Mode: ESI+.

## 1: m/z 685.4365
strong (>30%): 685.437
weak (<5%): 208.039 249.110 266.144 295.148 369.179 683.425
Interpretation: Tentative composition C42H63NaO4P+. Another ion of the same compound would help confirm this. RT = 726 s

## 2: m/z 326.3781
strong (>30%): 326.377 [C22H48N+ precursor]
medium (5-30%): 186.222 [C12H28N+]
weak (<5%): 169.125 184.206 [C12H26N+] 187.229 203.105 229.106 308.190
Interpretation: Composition C22H48N+; not identified further. Likely class: Organonitrogen compounds. A better scan would help confirm this. Confidence 0.97. RT = 726 s

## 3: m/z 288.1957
strong (>30%): 288.196 [C18H26NO2+ precursor]
medium (5-30%): 175.063 [C10H9NO2+•] 176.066 177.069 188.074 190.086 [C11H12NO2+ loss of C7H14]
weak (<5%): 146.057 157.083 169.108 186.055
Interpretation: Tentative composition C18H26NO2+. A better scan would help confirm this. Confidence 0.85. RT = 740 s

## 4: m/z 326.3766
strong (>30%): 326.378 [C22H48N+ precursor]
medium (5-30%): 186.220 [C12H28N+]
weak (<5%): 98.984 123.043 125.019 140.970 187.224 217.107 243.135 244.160 255.120 256.160 284.300 301.127
Interpretation: [M]+ of C22H48N; a weak lead is Didecyl-dimethylammonium, CCCCCCCCCC[N+](C)(C)CCCCCCCCCC or something close to it. Confidence 0.70. RT = 744 s.
Ranked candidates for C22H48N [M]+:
  Didecyl-dimethylammonium, CCCCCCCCCC[N+](C)(C)CCCCCCCCCC, p=0.30
  not listed, p=0.70

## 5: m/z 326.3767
strong (>30%): 326.376 [C22H48N+ precursor]
medium (5-30%): 184.204 186.221 [C12H28N+]
weak (<5%): 98.095 99.044 121.014 131.086 165.050 187.226 188.234 227.090 229.105 255.119 282.281
Interpretation: [M]+ of C22H48N; probably Didecyl-dimethylammonium, CCCCCCCCCC[N+](C)(C)CCCCCCCCCC or a near isomer. Likely class: Organonitrogen compounds. Confidence 0.83. RT = 746 s.
Ranked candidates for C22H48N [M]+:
  Didecyl-dimethylammonium, CCCCCCCCCC[N+](C)(C)CCCCCCCCCC, p=0.42
  decyl-dimethyl-(8-methylnonyl)azanium, CCCCCCCCCC[N+](C)(C)CCCCCCCC(C)C, p=0.03
  not listed, p=0.55

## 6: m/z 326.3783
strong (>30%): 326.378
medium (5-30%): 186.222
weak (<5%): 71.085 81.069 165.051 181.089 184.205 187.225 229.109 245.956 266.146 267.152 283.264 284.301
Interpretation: Composition C22H48N+; not identified further. A better scan would help confirm this. RT = 748 s

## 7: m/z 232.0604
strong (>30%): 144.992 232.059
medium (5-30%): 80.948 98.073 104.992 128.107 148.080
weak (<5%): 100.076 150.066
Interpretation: No confident formula. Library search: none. RT = 754 s

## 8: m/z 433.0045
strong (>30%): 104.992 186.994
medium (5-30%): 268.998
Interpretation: Likely salt cluster ion: C10H15O10Na6+. Confidence 0.68. RT = 761 s

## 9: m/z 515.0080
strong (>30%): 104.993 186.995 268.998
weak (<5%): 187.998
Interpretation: Likely salt cluster ion: C12H18O12Na7+. Confidence 0.65. RT = 762 s

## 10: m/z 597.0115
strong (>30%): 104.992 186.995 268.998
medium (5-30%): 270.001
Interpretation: Likely salt cluster ion: C14H21O14Na8+. Confidence 0.94. RT = 762 s

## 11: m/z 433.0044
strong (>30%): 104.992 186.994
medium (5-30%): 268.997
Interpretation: Likely salt cluster ion: C10H15O10Na6+. Confidence 0.68. RT = 763 s

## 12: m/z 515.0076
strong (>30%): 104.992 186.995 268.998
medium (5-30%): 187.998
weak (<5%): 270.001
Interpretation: Likely salt cluster ion: C12H18O12Na7+. Confidence 0.65. RT = 763 s

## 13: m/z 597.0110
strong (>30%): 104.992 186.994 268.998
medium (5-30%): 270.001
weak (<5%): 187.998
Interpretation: Likely salt cluster ion: C14H21O14Na8+. Confidence 0.85. RT = 765 s

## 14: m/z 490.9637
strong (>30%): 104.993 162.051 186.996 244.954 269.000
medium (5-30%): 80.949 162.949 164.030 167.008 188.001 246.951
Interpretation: Likely salt cluster ion: C10H15O10ClNa7+. Confidence 0.83. RT = 767 s

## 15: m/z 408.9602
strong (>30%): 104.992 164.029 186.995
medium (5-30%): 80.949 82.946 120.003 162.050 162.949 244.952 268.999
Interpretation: Likely salt cluster ion: C8H12O8ClNa6+. Confidence 0.94. RT = 768 s

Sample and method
Organism: Pseudomonas aeruginosa
Instrument: impact
Medium: LB
Time: 72 h
Strain: PAO1
Setting: static 24-well plate, 37 C
Project: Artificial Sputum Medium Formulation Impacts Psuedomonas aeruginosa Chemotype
